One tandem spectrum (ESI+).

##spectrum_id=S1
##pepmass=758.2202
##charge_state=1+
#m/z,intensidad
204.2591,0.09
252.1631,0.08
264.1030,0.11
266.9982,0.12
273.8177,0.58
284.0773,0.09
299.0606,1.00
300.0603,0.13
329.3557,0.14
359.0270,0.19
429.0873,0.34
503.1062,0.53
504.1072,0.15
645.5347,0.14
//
Reads as siloxane background ion. (p = 0.95). Retention 2218 s.

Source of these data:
Species named by the depositors: Bacteria
Mass spectrometer: LTQ Orbitrap
Study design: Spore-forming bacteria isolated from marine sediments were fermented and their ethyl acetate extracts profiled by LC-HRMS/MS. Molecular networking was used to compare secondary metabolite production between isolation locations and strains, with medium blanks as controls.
Run details: medium: ISP-2 broth with sea salt; method: LTQ Orbitrap positive mode; strain: isolate KP130; material: fermentation extract (cells and resin, ethyl acetate)
Title: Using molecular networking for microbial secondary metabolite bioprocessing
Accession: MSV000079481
